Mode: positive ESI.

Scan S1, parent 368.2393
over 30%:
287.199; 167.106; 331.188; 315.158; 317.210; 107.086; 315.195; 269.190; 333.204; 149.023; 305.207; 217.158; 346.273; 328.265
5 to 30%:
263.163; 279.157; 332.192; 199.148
Mass differences fit H2O + NH3 to 333.204. By mass alone: 107.086 C8H11+. Tentative formulas, best first: C20H34NO5+ (score 0.38, explains 67%). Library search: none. Retention time: 8.8 min.

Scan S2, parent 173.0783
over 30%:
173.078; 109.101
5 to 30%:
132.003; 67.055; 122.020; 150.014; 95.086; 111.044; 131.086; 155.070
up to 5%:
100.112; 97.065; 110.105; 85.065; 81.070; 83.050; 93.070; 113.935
Best ion formula, uncertain: C6H14NaO4+. The call may need more than this one scan. Retention time: 8.7 min.

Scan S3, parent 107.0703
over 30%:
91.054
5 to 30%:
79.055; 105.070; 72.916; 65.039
Ion formula C4H11O3+; adduct and structure open. A better scan would help confirm this. Much of the strong signal is not assigned to this ion. Retention time: 9.0 min.

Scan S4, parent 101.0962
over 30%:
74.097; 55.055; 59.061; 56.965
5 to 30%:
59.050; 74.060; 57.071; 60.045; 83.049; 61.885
C6H13O+; most likely C6H12O as [M+H]+. No structure assigned. Retention time: 8.9 min.

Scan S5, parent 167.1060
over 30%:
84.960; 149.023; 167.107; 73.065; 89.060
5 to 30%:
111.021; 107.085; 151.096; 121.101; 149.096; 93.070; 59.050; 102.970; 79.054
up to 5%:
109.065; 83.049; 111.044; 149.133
C10H15O2+; most likely C10H14O2 as [M+H]+. No structure assigned. Much of the strong signal is not assigned to this ion. Retention time: 9.0 min.

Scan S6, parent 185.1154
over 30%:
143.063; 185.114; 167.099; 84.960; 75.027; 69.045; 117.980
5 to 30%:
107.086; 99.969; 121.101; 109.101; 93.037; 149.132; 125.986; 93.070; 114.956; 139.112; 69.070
By mass alone: 121.101 C9H13+, 109.101 C8H13+. No formula scored well. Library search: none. Retention time: 9.0 min.

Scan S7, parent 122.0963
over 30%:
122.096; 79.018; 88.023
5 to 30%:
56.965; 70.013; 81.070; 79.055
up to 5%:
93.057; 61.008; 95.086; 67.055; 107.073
Ion formula C8H12N+; adduct and structure open. A better scan would help confirm this. Much of the strong signal is not assigned to this ion. Retention time: 9.0 min.

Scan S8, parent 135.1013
over 30%:
73.065 [C4H9O+ (*CCOCC)]
5 to 30%:
89.060 [C4H9O2+ (loss of C2H6O)]
up to 5%:
74.069; 59.050
Likely 2-(2-Ethoxyethoxy)ethanol, CCOCCOCCO (C6H14O3, [M+H]+). Likely class: Organooxygen compounds. Retention time: 8.8 min.
Candidates for C6H14O3 [M+H]+, with the chance of each: 2-(2-Ethoxyethoxy)ethanol, CCOCCOCCO 0.80; not listed 0.20

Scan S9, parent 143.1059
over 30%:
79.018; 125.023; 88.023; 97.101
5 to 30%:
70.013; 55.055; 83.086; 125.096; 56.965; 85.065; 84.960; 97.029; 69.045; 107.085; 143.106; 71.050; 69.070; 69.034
C8H15O2+; most likely C8H14O2 as [M+H]+. No structure assigned. Much of the strong signal is not assigned to this ion. Retention time: 9.0 min.

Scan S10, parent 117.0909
over 30%:
59.050 [C3H7O+ (loss of C3H6O)]; 89.060 [C4H9O2+ (loss of C2H4)]; 117.091 [C6H13O2+ precursor]; 73.065 [C4H9O+ (loss of C2H4O)]; 72.045; 89.079
5 to 30%:
100.112; 75.026; 72.081; 58.066; 87.099; 103.864
Best ion formula, uncertain: C6H13O2+. Retention time: 8.9 min.

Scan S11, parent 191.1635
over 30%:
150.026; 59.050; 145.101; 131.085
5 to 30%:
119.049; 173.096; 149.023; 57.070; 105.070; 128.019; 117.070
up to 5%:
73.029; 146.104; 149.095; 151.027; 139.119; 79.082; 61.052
Best ion formula, uncertain: C10H23O3+. Much of the strong signal is not assigned to this ion. Retention time: 8.9 min.

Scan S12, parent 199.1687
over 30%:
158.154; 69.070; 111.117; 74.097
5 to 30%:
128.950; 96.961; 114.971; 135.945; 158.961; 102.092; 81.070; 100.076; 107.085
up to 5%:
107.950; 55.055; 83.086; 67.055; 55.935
C12H23O2+; most likely C12H22O2 as [M+H]+. No structure assigned. Much of the strong signal is not assigned to this ion. Retention time: 8.7 min.

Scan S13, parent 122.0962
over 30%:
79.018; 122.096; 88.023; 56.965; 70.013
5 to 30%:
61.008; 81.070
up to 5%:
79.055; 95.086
Ion formula C8H12N+; adduct and structure open. A better scan would help confirm this. Much of the strong signal is not assigned to this ion. Retention time: 8.8 min.

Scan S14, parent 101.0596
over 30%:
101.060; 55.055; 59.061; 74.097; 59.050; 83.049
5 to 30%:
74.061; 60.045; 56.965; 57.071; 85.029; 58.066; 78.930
[M+H]+ of C5H8O2; probably 5-valerolactone, O=C1CCCCO1 or a near isomer. Retention time: 8.8 min.

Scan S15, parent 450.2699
over 30%:
227.127 [C12H19O4+]; 171.101 [C9H15O3+]; 245.137 [C12H21O5+]; 137.059 [C8H9O2+]
5 to 30%:
125.096 [C8H13O+]; 189.112 [C9H17O4+]; 97.101 [C7H13+]; 415.233 [C21H35O8+ (loss of H2O + NH3)]; 397.220 [C21H33O7+ (loss of 2 H2O + NH3)]; 172.105; 107.086 [C8H11+]; 228.131; 217.144 [C11H21O4+]; 297.185; 416.238; 285.112; 429.736
up to 5%:
263.907
Best ion formula, uncertain: C21H40NO9+. Retention time: 8.7 min.

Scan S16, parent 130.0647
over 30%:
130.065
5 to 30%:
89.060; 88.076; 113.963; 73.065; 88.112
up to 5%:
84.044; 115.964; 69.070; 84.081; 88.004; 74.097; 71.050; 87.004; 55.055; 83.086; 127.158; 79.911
By mass alone: 71.050 C4H7O+, 69.070 C5H9+, 55.055 C4H7+. No formula scored well. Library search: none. Retention time: 8.7 min.

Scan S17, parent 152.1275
over 30%:
73.065 [C4H9O+ (loss of C2H9NO2)]; 89.060 [C4H9O2+ (loss of C2H9NO)]; 135.101 [C6H15O3+ (loss of NH3)]
5 to 30%:
59.050 [C3H7O+ (loss of C3H11NO2)]; 117.091 [C6H13O2+ (loss of H2O + NH3)]; 88.005
up to 5%:
93.070; 115.964; 69.034 [C4H5O+ (loss of C2H13NO2)]; 107.086; 74.069; 111.044; 97.010; 125.060; 109.101; 133.975; 135.081
Tentatively 2-(2-Ethoxyethoxy)ethanol, CCOCCOCCO or a related isomer (C6H14O3, [M+NH4]+). Likely class: Organooxygen compounds. Retention time: 8.8 min.
Candidates for C6H14O3 [M+NH4]+, with the chance of each: 2-(2-Ethoxyethoxy)ethanol, CCOCCOCCO 0.50; not listed 0.50

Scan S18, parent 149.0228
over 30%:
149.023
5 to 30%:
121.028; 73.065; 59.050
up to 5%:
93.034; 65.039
Ion formula C8H5O3+; adduct and structure open. Retention time: 9.0 min.

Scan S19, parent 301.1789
over 30%:
255.210; 109.101 [C8H13+]; 133.101 [C10H13+]; 123.117 [C9H15+]
5 to 30%:
147.116 [C11H15+]; 255.174 [C18H23O+ (loss of CH2O2)]; 283.169 [C19H23O2+ (loss of H2O)]; 173.133 [C13H17+]; 199.148 [C15H19+]; 241.159 [C17H21O+ (loss of C2H4O2)]; 95.086 [C7H11+]; 301.179 [C19H25O3+ precursor]; 213.127 [C15H17O+ (loss of C4H8O2)]; 193.122 [C12H17O2+]; 81.070 [C6H9+]; 197.132 [C15H17+]; 131.085 [C10H11+]; 213.163 [C16H21+ (loss of C3H4O3)]
Ion formula C19H25O3+; adduct and structure open. Retention time: 8.7 min.

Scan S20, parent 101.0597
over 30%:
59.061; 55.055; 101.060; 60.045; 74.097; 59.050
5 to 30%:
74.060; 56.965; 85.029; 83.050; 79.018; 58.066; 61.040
Ion formula C5H9O2+; adduct and structure open. Retention time: 9.0 min.

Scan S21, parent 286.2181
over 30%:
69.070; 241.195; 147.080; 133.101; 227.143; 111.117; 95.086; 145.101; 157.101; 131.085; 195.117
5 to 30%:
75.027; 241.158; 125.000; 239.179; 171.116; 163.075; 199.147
By mass alone: 171.116 C13H15+, 157.101 C12H13+, 145.101 C11H13+, 133.101 C10H13+, 131.085 C10H11+, 111.117 C8H15+, 95.086 C7H11+, 69.070 C5H9+. No formula scored well. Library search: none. Retention time: 9.0 min.

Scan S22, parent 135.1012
over 30%:
73.065 [C4H9O+ (*CCOCC)]
5 to 30%:
89.060 [C4H9O2+ (loss of C2H6O)]
up to 5%:
59.050 [C3H7O+ (loss of C3H8O2)]; 107.086; 107.049; 117.091; 95.049
Likely 2-(2-Ethoxyethoxy)ethanol, CCOCCOCCO (C6H14O3, [M+H]+). Likely class: Organooxygen compounds. Retention time: 9.0 min.
Candidates for C6H14O3 [M+H]+, with the chance of each: 2-(2-Ethoxyethoxy)ethanol, CCOCCOCCO 0.80; not listed 0.20

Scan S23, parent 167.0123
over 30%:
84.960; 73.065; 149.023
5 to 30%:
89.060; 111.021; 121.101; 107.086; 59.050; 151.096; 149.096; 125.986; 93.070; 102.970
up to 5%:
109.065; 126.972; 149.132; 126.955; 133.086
By mass alone: 59.050 C3H7O+. No formula scored well. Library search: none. Retention time: 8.9 min.

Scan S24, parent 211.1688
over 30%:
149.059; 105.033; 89.060
5 to 30%:
133.101 [C10H13+ (loss of C3H10O2)]; 175.148 [C13H19+ (loss of 2 H2O)]; 85.065 [C5H9O+]; 135.117 [C10H15+ (loss of C3H8O2)]; 109.102 [C8H13+]; 147.116 [C11H15+ (loss of C2H8O2)]; 133.086; 99.044 [C5H7O2+]; 195.122; 95.086 [C7H11+]; 193.122; 93.070 [C7H9+]; 81.070 [C6H9+]; 107.086 [C8H11+]; 119.086
C13H23O2+; most likely C13H22O2 as [M+H]+. No structure assigned. Retention time: 8.7 min.

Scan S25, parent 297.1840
over 30%:
297.184 [C20H25O2+ precursor]; 251.180 [C19H23+ (loss of CH2O2)]; 219.137 [C14H19O2+ (loss of C6H6)]; 145.101 [C11H13+]
5 to 30%:
107.086 [C8H11+]; 149.023; 195.117 [C15H15+]; 105.070 [C8H9+]; 157.101 [C12H13+]; 282.160 [C19H22O2+•]; 209.132 [C16H17+ (loss of C4H8O2)]; 191.143 [C13H19O+]; 93.070 [C7H9+]; 203.107 [C13H15O2+ (loss of C7H10)]; 95.086 [C7H11+]; 111.080 [C7H11O+]; 236.156 [C18H20+•]; 81.070 [C6H9+]
Best ion formula, uncertain: C20H25O2+. A better scan would help confirm this. Retention time: 8.8 min.

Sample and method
Organisms in the study include: Bacteria, Fungi
Acquired on: Q Exactive Plus
Sample: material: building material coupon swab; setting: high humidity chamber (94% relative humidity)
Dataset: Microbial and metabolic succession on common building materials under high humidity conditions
